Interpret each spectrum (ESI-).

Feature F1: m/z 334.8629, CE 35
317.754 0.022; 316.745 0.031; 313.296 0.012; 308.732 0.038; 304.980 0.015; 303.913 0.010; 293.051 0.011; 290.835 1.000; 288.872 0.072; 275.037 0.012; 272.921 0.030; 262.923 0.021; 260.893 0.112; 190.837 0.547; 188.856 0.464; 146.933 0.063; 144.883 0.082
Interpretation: Likely inorganic or metal-containing ion. Retention 6316 s.

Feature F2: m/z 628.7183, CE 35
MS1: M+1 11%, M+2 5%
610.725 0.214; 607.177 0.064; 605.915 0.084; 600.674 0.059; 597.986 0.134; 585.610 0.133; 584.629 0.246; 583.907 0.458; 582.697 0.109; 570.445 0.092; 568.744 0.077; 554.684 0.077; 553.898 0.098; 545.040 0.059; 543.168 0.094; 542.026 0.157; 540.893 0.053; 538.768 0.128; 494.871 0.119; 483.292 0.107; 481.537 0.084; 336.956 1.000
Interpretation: Likely inorganic or metal-containing ion. Retention 6314 s.

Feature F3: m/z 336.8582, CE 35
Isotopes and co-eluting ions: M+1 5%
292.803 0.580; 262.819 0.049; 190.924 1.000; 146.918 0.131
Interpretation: Likely inorganic or metal-containing ion. Retention 6310 s.

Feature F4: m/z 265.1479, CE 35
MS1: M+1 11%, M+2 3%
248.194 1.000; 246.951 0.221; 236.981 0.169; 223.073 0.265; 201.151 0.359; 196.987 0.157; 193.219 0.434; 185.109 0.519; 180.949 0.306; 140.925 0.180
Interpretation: Tentative composition C12H25O4S-. Retention 6268 s.

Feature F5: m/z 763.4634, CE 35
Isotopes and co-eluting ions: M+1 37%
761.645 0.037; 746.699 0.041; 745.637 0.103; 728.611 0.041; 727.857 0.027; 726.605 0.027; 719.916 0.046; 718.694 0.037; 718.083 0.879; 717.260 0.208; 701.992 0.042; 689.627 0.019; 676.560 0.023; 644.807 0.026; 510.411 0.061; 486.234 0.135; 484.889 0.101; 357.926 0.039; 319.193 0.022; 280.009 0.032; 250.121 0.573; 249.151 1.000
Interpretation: Tentative composition C42H67O12-. A better scan would help confirm this. Retention 6294 s.

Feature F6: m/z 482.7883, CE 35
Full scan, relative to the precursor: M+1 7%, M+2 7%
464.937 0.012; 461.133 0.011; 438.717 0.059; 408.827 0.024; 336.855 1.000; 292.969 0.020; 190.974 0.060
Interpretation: Likely inorganic or metal-containing ion. Retention 6315 s.

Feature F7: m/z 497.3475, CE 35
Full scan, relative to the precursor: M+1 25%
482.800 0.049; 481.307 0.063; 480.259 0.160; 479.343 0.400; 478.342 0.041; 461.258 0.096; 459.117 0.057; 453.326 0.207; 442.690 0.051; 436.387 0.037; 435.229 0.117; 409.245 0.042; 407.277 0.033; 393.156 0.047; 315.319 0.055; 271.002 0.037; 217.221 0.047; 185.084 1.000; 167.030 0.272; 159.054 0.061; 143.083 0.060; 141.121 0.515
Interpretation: Tentative composition C28H49O7-. Some main peaks are unassigned, so the spectrum may be mixed. Retention 6165 s.

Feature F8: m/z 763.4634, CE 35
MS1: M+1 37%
745.856 0.019; 735.085 0.013; 727.265 0.010; 717.229 0.330; 716.473 0.089; 709.533 0.039; 705.779 0.011; 704.749 0.018; 703.196 0.010; 570.594 0.011; 509.485 0.020; 485.036 0.184; 459.061 0.011; 253.080 0.025; 249.258 1.000 C18H33-
Interpretation: Tentative composition C42H67O12-. A better scan would help confirm this. Retention 6294 s.

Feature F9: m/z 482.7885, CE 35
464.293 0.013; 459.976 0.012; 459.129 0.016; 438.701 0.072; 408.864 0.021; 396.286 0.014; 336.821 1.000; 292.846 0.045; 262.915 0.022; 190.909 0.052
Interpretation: Likely inorganic or metal-containing ion. The spectrum may be mixed. Retention 6317 s.

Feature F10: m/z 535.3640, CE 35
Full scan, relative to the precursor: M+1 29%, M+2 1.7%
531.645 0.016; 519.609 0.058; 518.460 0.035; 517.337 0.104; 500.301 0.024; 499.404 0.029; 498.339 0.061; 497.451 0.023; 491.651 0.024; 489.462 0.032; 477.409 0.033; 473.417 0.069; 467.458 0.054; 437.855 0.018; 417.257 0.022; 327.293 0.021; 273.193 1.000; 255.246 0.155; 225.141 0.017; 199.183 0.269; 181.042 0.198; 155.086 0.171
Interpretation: Tentative composition C31H51O7-. A better scan would help confirm this. Some main peaks are unassigned, so the spectrum may be mixed. Retention 6172 s.

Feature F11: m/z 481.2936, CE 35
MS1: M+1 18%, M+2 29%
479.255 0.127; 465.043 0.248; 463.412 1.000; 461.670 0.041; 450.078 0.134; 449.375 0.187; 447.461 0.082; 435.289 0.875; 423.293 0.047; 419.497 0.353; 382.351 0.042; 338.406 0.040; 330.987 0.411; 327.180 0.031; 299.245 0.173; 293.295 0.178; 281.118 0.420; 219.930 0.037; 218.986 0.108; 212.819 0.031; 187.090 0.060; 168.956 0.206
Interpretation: Tentative composition C23H46O8P-. Some main peaks are unassigned, so the spectrum may be mixed. Retention 6118 s.

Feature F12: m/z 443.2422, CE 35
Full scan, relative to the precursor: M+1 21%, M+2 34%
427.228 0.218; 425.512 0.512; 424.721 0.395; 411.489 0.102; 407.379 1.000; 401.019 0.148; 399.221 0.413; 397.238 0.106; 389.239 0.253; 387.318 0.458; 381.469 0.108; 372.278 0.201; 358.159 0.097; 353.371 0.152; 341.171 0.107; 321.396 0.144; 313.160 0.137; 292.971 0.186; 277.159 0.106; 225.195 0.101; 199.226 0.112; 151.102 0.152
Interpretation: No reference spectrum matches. No formula scored well. Neutral losses: CH2O2 to 397.238. Retention 6270 s.

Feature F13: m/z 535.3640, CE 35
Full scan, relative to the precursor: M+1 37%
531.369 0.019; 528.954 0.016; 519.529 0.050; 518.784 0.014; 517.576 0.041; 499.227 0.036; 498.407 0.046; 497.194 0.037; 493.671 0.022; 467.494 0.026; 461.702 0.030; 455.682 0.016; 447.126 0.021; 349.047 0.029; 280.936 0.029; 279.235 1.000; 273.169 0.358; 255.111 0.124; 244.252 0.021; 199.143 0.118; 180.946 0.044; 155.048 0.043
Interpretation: Tentative composition C31H51O7-. A better scan would help confirm this. Retention 6178 s.

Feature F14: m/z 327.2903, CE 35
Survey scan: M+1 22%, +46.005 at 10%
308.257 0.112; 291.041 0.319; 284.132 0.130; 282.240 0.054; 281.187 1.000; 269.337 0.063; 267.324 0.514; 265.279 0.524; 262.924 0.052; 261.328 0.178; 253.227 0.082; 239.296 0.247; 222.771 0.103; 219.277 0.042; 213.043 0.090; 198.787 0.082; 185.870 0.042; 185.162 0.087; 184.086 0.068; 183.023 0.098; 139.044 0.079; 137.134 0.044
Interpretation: Tentative composition C20H39O3-. Some main peaks are unassigned, so the spectrum may be mixed. Retention 6276 s.

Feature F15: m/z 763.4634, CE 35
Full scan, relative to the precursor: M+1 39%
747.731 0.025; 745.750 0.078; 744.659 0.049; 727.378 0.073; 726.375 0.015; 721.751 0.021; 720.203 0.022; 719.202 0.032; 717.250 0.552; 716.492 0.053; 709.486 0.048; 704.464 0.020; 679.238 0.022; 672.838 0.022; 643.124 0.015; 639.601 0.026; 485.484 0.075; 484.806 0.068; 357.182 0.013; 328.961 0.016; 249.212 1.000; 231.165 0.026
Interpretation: Tentative composition C42H67O12-. A better scan would help confirm this. Some main peaks are unassigned, so the spectrum may be mixed. Retention 6291 s.

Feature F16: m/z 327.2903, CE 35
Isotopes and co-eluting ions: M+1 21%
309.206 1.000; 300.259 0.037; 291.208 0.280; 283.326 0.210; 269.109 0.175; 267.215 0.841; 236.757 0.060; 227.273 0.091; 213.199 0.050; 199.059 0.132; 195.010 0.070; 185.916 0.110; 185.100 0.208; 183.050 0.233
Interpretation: Tentative composition C20H39O3-. Some main peaks are unassigned, so the spectrum may be mixed. Retention 6281 s.

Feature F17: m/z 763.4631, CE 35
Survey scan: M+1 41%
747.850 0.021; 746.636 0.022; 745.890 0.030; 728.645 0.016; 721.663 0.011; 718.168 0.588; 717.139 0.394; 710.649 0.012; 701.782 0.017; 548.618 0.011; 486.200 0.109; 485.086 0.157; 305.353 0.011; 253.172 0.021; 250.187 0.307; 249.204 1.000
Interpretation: Tentative composition C42H67O12-. A better scan would help confirm this. Some main peaks are unassigned, so the spectrum may be mixed. Retention 6299 s.

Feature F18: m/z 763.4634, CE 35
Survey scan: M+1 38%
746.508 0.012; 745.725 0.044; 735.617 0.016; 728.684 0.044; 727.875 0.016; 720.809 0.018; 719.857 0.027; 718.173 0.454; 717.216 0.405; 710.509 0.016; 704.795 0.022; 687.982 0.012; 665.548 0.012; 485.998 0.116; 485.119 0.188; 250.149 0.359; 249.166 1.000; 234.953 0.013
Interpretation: Tentative composition C42H67O12-. A better scan would help confirm this. Some main peaks are unassigned, so the spectrum may be mixed. Retention 6297 s.

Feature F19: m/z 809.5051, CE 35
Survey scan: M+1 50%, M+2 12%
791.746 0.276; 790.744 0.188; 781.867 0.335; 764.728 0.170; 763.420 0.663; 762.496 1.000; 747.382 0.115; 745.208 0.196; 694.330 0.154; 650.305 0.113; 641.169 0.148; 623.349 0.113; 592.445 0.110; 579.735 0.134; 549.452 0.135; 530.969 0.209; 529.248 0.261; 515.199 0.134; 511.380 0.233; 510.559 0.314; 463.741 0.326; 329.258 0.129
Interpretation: Tentative composition C44H73O13-. Some main peaks are unassigned, so the spectrum may be mixed. Retention 6199 s.

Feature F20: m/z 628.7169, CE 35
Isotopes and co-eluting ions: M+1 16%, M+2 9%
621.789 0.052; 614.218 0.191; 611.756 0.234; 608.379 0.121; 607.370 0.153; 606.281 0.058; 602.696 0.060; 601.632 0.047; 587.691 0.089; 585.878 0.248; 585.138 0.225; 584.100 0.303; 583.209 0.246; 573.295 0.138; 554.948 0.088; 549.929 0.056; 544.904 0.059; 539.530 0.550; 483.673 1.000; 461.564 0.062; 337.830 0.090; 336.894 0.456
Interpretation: Likely inorganic or metal-containing ion. A better scan would help confirm this. Retention 6318 s.

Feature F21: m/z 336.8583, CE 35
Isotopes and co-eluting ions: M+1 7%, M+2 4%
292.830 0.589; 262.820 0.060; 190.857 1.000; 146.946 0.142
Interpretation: Likely inorganic or metal-containing ion. Retention 6308 s.

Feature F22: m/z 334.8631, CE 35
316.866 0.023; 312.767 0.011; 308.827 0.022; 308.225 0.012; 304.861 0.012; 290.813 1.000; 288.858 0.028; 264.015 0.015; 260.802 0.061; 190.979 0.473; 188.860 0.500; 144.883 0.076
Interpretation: Likely inorganic or metal-containing ion. Retention 6320 s.

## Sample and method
Listed for the study as a whole: Petroselinum crispum, blank sample
Acquired on: LTQ-FT (Thermo Fisher Scientific)
This injection: treatment: cultivation shelf grown; tissue: shoot; organism: Petroselinum crispum; cultivar: Paramount
Dataset: LC-MS analysis of parsley
Repository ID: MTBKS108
